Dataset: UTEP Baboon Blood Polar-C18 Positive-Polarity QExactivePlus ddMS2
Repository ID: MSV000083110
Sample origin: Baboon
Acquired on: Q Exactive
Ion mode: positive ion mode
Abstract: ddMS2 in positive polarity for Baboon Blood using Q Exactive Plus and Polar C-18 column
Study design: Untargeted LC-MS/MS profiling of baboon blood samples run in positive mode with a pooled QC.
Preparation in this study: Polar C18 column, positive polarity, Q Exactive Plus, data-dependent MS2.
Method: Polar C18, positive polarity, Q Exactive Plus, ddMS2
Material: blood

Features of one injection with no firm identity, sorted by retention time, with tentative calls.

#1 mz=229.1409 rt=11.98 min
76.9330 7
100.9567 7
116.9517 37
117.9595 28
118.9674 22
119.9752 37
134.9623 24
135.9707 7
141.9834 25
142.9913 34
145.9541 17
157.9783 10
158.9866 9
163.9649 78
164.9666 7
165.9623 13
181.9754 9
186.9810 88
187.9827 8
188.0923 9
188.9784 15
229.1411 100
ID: Likely inorganic or metal-containing ion.

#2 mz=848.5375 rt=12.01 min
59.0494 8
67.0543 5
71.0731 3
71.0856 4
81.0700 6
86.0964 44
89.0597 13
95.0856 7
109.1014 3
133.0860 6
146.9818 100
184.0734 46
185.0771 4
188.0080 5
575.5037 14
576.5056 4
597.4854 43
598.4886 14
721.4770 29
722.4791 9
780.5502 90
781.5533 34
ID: Small ions: 133.0860 C6H13O3+, 95.0856 C7H11+, 89.0597 C4H9O2+, 86.0964 C5H12N+, 81.0700 C6H9+, 67.0543 C5H7+, 59.0494 C3H7O+.

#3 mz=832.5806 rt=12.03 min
67.0544 4 C5H7+
71.0730 6
71.0856 5 C5H11+
81.0699 6 C6H9+
85.1012 4
86.0964 59 C5H12N+
91.0542 5 C7H7+
95.0855 7 C7H11+
109.1012 4
146.9818 100 C2H5NaO4P+
184.0733 18
188.0084 5 C4H8NNaO4P+
341.3047 8 C21H41O3+
489.2379 4 C25H39NaO6P+
627.5345 4
648.5042 7
649.5158 61
650.5193 22
772.4961 4
773.5073 36 C43H75NaO8P+ loss of C3H9N
774.5105 13
832.5815 41 C46H84NNaO8P+ precursor
ID: Likely formula C46H84NO8P ([M+Na]+, ion C46H84NNaO8P+). Class: Glycerophospholipids.

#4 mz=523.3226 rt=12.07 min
81.0698 2
83.0855 1
95.0854 2 C7H11+
97.1014 1
104.1070 3
109.1012 1
159.0651 4 C7H11O4+
181.0470 3 C7H10NaO4+
184.0734 8 C9H12O4+•
305.2453 1
365.2660 10 C20H38NaO4+ loss of C7H10O4
366.2690 2
381.3001 7 C23H41O4+ loss of C4H7NaO4
382.3054 2
403.2824 8 C23H40NaO4+ loss of C4H8O4
404.2843 2
463.3031 42 C25H44NaO6+ loss of C2H4O2
464.3068 10
523.3245 100 C27H48NaO8+ precursor
ID: [M+Na]+ of C27H48O8; a weak lead is 2,3-diacetyloxypropyl 3-acetyloxyoctadecanoate, CCCCCCCCCCCCCCCC(CC(=O)OCC(COC(C)=O)OC(C)=O)OC(C)=O or something close to it.
Ranked candidates for C27H48O8 [M+Na]+: 2,3-diacetyloxypropyl 12-acetyloxyoctadecanoate, CCCCCCC(CCCCCCCCCCC(=O)OCC(COC(C)=O)OC(C)=O)OC(C)=O (0.18); CCCCCCCC(CCCCCCCCCC(=O)OCC(COC(C)=O)OC(C)=O)OC(C)=O (0.09); 2,3-diacetyloxypropyl 3-acetyloxyoctadecanoate, CCCCCCCCCCCCCCCC(CC(=O)OCC(COC(C)=O)OC(C)=O)OC(C)=O (0.05); 1,3-diacetyloxypropan-2-yl 12-acetyloxyoctadecanoate, CCCCCCC(CCCCCCCCCCC(=O)OC(COC(C)=O)COC(C)=O)OC(C)=O (0.05); 1,3-diacetyloxypropan-2-yl 9-acetyloxyoctadecanoate, CCCCCCCCCC(CCCCCCCC(=O)OC(COC(C)=O)COC(C)=O)OC(C)=O (0.04); none of these (0.59)

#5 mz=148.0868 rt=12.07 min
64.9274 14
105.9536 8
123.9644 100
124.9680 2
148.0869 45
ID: Ion formula C8H10N3+; adduct and structure open. Another ion of the same compound would help confirm this. Much of the strong signal is not assigned to this ion.

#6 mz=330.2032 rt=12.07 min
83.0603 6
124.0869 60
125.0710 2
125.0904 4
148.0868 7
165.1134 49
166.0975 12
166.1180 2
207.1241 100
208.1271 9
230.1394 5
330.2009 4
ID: Small ions: 166.0975 C8H12N3O+, 165.1134 C8H13N4+, 124.0869 C6H10N3+, 83.0603 C4H7N2+.

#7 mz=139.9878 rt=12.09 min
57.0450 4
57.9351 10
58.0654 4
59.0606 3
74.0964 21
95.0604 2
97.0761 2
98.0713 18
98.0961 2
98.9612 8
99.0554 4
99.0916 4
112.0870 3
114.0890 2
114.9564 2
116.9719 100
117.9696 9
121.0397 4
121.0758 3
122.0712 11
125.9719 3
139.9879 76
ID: Likely inorganic or metal-containing ion. This scan alone may not settle the call.

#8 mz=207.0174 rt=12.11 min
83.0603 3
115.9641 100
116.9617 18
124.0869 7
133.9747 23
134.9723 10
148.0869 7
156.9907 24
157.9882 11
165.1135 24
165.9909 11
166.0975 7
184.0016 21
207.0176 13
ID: Unassigned.

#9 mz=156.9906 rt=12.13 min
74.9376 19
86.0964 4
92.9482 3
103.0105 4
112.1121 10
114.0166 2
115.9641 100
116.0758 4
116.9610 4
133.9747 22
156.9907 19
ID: Likely inorganic or metal-containing ion.

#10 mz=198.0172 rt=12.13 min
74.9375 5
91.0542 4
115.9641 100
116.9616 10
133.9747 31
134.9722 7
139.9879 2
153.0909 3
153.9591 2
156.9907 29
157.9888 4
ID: Likely inorganic or metal-containing ion.

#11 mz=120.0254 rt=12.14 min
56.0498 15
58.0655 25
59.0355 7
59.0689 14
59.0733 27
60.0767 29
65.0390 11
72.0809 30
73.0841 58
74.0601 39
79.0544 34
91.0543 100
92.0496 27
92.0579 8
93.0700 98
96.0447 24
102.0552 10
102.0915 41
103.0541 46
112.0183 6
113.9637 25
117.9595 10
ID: No confident match or formula.

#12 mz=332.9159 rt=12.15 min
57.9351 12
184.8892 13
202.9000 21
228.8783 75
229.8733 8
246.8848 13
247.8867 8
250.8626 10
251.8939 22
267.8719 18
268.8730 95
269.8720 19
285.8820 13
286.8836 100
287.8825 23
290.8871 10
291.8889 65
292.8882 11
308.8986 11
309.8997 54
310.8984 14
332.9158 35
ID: Likely inorganic or metal-containing ion.

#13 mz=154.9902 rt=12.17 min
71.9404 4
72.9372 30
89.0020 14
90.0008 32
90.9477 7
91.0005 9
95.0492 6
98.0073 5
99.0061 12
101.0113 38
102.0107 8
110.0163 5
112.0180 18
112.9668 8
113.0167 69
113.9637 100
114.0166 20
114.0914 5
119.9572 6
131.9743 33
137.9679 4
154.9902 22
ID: Probably not a sample metabolite as such: iron adduct ion, FeC4H7N2O+.

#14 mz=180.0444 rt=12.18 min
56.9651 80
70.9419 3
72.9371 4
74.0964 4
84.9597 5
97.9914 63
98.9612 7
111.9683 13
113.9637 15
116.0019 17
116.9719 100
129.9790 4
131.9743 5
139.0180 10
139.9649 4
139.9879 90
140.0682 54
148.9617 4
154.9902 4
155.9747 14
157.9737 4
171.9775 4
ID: Probably not a sample metabolite as such: calcium adduct ion, CaC6H10N3O+. This scan alone may not settle the call.

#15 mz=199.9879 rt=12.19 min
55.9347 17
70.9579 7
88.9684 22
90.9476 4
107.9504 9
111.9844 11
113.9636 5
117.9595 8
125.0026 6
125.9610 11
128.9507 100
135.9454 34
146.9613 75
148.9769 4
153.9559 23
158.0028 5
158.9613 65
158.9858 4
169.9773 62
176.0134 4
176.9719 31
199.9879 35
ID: Likely inorganic or metal-containing ion.

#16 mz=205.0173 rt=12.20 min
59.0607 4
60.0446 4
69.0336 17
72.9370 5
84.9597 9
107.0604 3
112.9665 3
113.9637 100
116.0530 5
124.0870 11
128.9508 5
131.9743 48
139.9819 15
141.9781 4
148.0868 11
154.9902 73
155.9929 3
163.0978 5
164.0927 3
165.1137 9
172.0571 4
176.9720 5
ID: Probably not a sample metabolite as such: iron adduct ion, FeC7H9N4+.

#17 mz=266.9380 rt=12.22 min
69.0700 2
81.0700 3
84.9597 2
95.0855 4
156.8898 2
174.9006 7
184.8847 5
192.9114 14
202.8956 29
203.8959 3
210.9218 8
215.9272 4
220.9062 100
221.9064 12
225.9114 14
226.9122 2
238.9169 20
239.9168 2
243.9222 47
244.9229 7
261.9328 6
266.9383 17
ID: Likely inorganic or metal-containing ion.

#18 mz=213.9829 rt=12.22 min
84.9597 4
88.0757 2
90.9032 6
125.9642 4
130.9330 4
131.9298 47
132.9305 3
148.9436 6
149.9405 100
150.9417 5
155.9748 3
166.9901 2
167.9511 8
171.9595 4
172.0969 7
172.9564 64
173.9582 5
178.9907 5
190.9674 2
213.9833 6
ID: Likely inorganic or metal-containing ion.

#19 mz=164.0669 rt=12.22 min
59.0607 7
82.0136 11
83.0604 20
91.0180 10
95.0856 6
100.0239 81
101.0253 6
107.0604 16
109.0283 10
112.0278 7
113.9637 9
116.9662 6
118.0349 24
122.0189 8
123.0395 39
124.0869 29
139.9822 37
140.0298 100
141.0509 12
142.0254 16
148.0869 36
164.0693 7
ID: Small ions: 95.0856 C7H11+, 59.0607 C2H7N2+.

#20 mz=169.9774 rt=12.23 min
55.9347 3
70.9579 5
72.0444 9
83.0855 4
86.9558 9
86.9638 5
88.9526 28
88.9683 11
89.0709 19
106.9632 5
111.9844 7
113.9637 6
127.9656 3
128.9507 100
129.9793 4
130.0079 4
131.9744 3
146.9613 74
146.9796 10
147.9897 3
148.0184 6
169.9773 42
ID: Likely inorganic or metal-containing ion.

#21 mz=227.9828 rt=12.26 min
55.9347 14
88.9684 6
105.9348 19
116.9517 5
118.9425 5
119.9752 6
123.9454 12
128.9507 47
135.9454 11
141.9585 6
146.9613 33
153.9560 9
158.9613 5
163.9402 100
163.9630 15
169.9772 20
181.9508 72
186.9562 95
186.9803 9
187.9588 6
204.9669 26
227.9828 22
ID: Likely inorganic or metal-containing ion.

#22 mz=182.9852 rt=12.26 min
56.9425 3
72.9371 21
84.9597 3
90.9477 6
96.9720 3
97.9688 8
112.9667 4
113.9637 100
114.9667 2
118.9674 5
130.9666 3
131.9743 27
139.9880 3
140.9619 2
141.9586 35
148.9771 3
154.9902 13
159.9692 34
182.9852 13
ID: Likely inorganic or metal-containing ion.
